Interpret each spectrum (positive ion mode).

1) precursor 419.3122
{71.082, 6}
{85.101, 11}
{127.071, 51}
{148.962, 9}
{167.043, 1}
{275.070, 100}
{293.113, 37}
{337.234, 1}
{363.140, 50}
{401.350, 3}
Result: Ion formula C26H43O4+; adduct and structure open. This scan alone may not settle the call. Some main peaks are unassigned, so the spectrum may be mixed. tR 1754 s.

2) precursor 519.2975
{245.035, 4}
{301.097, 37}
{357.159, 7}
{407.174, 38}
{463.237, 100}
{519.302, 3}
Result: Precursor loses C4H8 to 463.237. Candidate ion formulas, none certain: C33H44O3P+ (score 0.10, explains 100%). tR 1757 s.

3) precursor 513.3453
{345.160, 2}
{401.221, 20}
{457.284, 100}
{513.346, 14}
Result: Best ion formula, uncertain: C32H50O3P+. tR 1760 s.
Chance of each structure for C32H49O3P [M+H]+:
  CC(C)COp1oc2c(C(C)(C)C)cc(C(C)(C)C)cc2c2cc(C(C)(C)C)cc(C(C)(C)C)c2o1: 0.12
  CCCCOp1oc2c(C(C)(C)C)cc(C(C)(C)C)cc2c2cc(C(C)(C)C)cc(C(C)(C)C)c2o1 (in silico): 0.08
  CC(C)COp1oc2c(CC(C)C)cc(CC(C)C)cc2c2cc(CC(C)C)cc(CC(C)C)c2o1: 0.04
  something else: 0.76
Peaks:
  401.221 C24H34O3P+
  457.284 C28H42O3P+
  513.346 C32H50O3P+ precursor

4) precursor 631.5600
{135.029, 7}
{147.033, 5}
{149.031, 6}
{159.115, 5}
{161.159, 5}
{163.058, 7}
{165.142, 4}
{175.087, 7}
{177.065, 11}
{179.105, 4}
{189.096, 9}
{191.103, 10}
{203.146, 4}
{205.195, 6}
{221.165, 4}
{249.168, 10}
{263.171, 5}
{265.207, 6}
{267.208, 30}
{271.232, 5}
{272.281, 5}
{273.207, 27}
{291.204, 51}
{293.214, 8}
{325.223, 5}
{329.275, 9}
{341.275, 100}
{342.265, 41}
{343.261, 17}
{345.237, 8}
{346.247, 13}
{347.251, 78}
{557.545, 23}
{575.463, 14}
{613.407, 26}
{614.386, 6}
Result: Ion formula C41H75O4+; adduct and structure open. This scan alone may not settle the call. Some main peaks are unassigned, so the spectrum may be mixed. tR 1766 s.

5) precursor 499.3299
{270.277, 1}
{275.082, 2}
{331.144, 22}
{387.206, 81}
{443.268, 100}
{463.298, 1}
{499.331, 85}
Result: Best ion formula, uncertain: C31H48O3P+. Likely class: Benzene and substituted derivatives. tR 1766 s.
Peaks:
  331.144 C19H24O3P+
  387.206 C23H32O3P+
  443.268 C27H40O3P+
  499.331 C31H48O3P+ precursor

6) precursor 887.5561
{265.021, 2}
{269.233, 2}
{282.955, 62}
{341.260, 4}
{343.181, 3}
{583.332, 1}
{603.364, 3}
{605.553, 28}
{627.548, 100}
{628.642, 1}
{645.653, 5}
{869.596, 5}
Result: Ion formula C45H85NaO13P+; adduct and structure open. This scan alone may not settle the call. tR 1768 s.

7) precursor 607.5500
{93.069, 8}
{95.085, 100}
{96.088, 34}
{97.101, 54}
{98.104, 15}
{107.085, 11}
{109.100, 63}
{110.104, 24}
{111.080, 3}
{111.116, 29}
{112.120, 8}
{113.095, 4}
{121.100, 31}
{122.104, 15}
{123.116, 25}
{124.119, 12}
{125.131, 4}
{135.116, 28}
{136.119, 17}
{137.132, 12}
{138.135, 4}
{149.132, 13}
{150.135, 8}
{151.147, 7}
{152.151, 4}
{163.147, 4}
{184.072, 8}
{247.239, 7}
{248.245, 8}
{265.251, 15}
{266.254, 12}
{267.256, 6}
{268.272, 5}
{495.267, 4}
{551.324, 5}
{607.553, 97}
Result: Small ions: 151.147 C11H19+, 149.132 C11H17+, 137.132 C10H17+, 135.116 C10H15+, 123.116 C9H15+, 121.100 C9H13+, 111.116 C8H15+, 109.100 C8H13+, 107.085 C8H11+, 97.101 C7H13+, 95.085 C7H11+, 93.069 C7H9+. tR 1784 s.

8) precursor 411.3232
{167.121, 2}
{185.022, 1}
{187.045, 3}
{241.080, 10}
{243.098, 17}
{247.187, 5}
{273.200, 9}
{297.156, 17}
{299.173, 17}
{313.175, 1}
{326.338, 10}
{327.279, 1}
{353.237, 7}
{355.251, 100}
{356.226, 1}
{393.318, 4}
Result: Ion formula C28H43O2+; adduct and structure open. This scan alone may not settle the call. Some main peaks are unassigned, so the spectrum may be mixed. tR 1789 s.

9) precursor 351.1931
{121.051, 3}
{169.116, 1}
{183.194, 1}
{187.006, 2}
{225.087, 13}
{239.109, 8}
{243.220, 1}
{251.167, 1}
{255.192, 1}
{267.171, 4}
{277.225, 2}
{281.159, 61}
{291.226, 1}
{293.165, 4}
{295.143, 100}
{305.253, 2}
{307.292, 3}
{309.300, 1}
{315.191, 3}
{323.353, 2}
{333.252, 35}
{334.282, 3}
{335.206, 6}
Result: Ion formula C23H27O3+; adduct and structure open. This scan alone may not settle the call. Some main peaks are unassigned, so the spectrum may be mixed. tR 1791 s.

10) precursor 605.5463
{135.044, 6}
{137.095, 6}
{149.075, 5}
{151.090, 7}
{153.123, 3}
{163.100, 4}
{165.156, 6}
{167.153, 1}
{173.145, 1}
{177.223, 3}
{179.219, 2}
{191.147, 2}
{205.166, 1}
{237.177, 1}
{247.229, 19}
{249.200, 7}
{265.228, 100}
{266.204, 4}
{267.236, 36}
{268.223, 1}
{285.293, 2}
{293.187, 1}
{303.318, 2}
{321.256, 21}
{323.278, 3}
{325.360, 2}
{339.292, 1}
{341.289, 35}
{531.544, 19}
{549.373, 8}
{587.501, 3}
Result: Best ion formula, uncertain: C39H73O4+. This scan alone may not settle the call. tR 1794 s.

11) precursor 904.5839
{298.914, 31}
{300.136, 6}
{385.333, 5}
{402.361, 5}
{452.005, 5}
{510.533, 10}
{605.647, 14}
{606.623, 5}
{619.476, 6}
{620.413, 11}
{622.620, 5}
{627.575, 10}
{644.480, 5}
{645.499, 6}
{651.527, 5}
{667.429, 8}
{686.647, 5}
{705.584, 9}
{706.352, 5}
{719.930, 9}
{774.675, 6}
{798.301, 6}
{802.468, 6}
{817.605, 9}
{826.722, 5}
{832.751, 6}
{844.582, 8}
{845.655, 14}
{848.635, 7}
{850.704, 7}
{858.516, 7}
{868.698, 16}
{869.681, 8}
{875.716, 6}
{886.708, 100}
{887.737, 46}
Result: Best ion formula, uncertain: C47H87NO13P+. This scan alone may not settle the call. Some main peaks are unassigned, so the spectrum may be mixed. tR 1795 s.

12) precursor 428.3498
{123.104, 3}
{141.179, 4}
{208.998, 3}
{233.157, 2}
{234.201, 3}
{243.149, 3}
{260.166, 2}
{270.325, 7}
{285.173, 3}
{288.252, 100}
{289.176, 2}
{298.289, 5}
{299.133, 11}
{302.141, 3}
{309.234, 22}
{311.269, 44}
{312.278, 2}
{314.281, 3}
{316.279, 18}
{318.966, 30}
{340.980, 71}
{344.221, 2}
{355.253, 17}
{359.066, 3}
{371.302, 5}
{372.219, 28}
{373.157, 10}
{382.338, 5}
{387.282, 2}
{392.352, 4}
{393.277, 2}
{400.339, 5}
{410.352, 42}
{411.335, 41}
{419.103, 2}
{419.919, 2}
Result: Best ion formula, uncertain: C28H46NO2+. This scan alone may not settle the call. Some main peaks are unassigned, so the spectrum may be mixed. tR 1799 s.

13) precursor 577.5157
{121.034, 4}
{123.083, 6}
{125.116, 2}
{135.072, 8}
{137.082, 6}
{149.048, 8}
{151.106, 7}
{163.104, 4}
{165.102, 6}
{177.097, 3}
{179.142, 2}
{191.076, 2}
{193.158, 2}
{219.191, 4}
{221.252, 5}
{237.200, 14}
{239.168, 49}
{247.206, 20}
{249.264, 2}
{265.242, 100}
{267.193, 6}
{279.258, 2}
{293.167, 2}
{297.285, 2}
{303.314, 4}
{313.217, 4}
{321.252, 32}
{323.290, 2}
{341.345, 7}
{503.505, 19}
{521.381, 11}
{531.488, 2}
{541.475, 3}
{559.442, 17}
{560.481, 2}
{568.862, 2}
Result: Ion formula C37H69O4+; adduct and structure open. This scan alone may not settle the call. tR 1806 s.

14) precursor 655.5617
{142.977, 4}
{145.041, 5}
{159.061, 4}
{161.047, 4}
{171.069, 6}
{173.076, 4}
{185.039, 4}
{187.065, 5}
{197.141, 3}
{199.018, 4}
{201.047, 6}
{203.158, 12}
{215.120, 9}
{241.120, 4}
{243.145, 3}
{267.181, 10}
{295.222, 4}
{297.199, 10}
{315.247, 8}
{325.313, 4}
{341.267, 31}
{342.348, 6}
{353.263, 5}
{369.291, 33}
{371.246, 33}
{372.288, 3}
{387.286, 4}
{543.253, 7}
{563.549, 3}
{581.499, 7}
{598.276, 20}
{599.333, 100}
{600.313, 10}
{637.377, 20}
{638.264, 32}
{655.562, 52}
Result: Ion formula C43H75O4+; adduct and structure open. This scan alone may not settle the call. Some main peaks are unassigned, so the spectrum may be mixed. tR 1813 s.

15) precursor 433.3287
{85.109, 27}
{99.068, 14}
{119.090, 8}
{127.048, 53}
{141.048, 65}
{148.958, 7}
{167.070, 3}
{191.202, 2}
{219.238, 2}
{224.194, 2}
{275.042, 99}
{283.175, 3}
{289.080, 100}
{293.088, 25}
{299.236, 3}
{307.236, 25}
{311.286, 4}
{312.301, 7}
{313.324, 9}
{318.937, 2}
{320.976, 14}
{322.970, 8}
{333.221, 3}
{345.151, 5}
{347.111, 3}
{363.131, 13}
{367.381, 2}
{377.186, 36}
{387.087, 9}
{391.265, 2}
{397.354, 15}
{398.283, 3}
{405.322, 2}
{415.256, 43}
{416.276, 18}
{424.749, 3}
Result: Best ion formula, uncertain: C27H45O4+. This scan alone may not settle the call. Some main peaks are unassigned, so the spectrum may be mixed. tR 1814 s.

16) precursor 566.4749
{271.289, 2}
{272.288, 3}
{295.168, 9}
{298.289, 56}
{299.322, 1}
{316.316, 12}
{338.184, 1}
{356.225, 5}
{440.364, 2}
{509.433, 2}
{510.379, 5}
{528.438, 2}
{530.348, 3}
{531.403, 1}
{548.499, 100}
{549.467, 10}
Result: Best ion formula, uncertain: C34H64NO5+. This scan alone may not settle the call. tR 1819 s.

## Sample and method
Species: Homo sapiens
Instrument: LTQ Orbitrap Velos
Preparation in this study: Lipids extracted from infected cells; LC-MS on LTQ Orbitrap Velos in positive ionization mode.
Time: 12 h post-infection
Dose: MOI 5
Strain: 2B4
Treatment: icSARS-CoV infection
Method: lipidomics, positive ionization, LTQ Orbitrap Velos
Material: cells
Dataset: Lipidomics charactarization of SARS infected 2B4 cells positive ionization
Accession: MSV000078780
